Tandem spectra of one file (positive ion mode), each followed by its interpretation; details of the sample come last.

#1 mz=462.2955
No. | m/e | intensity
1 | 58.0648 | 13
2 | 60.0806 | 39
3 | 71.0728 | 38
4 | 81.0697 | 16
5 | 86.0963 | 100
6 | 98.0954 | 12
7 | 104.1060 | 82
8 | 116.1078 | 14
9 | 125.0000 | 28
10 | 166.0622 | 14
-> A weak lead: LPC O-13:0, C21H46NO6P, [M+Na]+. Another ion of the same compound would help confirm this. Confidence 0.65. RT = 0.9 min.
Assigned peaks: m/z 104.1060 C5H14NO+; m/z 98.0954 C6H12N+; m/z 86.0963 C5H12N+; m/z 81.0697 C6H9+; m/z 60.0806 C3H10N+; m/z 58.0648 C3H8N+

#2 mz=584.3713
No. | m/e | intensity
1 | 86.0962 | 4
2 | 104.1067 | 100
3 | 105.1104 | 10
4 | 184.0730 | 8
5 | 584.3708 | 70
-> Tentative composition C31H55NO7P+. Class: Glycerophospholipids. Confidence 0.78. RT = 1.6 min.
Assigned peaks: m/z 584.3708 C31H55NO7P+ precursor; m/z 184.0730 C5H15NO4P+; m/z 104.1067 C5H14NO+; m/z 86.0962 C5H12N+

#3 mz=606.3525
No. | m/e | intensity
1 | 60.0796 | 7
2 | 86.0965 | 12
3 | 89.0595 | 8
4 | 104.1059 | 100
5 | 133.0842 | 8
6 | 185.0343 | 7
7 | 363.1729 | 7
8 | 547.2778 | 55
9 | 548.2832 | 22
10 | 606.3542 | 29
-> A weak lead: LPC 23:5, C31H54NO7P, [M+Na]+. Confidence 0.50. RT = 1.7 min.
Assigned peaks: m/z 606.3542 C31H54NNaO7P+ precursor; m/z 547.2778 C28H45NaO7P+ loss of C3H9N; m/z 104.1059 C5H14NO+; m/z 86.0965 C5H12N+; m/z 60.0796 C3H10N+

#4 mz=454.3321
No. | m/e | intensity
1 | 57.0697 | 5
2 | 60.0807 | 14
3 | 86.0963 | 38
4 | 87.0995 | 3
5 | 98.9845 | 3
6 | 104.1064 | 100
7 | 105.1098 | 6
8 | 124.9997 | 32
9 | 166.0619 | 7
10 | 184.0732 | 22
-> Likely the lipid LPC O-14:0 (C22H48NO6P, [M+H]+). Confidence 0.80. RT = 1.7 min.
Assigned peaks: m/z 184.0732 C5H15NO4P+; m/z 166.0619 C5H13NO3P+; m/z 124.9997 C2H6O4P+; m/z 104.1064 C5H14NO+; m/z 86.0963 C5H12N+; m/z 60.0807 C3H10N+; m/z 57.0697 C4H9+

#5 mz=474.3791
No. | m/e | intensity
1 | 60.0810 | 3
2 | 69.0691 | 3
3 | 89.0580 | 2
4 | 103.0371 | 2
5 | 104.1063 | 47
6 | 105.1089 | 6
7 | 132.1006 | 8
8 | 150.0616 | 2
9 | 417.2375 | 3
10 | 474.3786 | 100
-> Tentative composition C26H52NO6+. This scan alone may not settle the call. Confidence 0.83. RT = 1.9 min.
Assigned peaks: m/z 474.3786 C26H52NO6+ precursor; m/z 132.1006 C6H14NO2+; m/z 104.1063 C5H14NO+; m/z 69.0691 C5H9+; m/z 60.0810 C3H10N+

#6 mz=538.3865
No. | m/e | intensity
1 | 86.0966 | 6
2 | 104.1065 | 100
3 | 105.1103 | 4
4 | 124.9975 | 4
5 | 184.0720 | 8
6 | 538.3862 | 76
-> Likely formula C27H56NO7P ([M+H]+, ion C27H57NO7P+). Class: Glycerophospholipids. Confidence 0.91. RT = 2.6 min.
Assigned peaks: m/z 538.3862 C27H57NO7P+ precursor; m/z 184.0720 C5H15NO4P+; m/z 104.1065 C5H14NO+; m/z 86.0966 C5H12N+

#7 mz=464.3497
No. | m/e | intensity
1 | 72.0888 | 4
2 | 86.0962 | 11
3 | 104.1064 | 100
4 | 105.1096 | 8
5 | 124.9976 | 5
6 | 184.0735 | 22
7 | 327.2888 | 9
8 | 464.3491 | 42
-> Likely formula C24H50NO5P ([M+H]+, ion C24H51NO5P+). Confidence 0.82. RT = 2.7 min.
Assigned peaks: m/z 464.3491 C24H51NO5P+ precursor; m/z 104.1064 C5H14NO+; m/z 86.0962 C5H12N+

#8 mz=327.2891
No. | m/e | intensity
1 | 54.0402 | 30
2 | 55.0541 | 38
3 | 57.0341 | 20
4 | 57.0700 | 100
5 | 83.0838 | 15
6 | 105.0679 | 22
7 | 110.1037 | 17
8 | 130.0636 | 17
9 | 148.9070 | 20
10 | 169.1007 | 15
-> Tentative composition C20H39O3+. RT = 3.1 min

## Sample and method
Organism or sample type: Tunicata
Instrument: 6545 Q-TOF LC/MS
Preparation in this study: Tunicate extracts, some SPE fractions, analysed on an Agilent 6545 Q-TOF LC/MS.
Method: Agilent 6545 Q-TOF LC/MS
Material: tunicate
Title: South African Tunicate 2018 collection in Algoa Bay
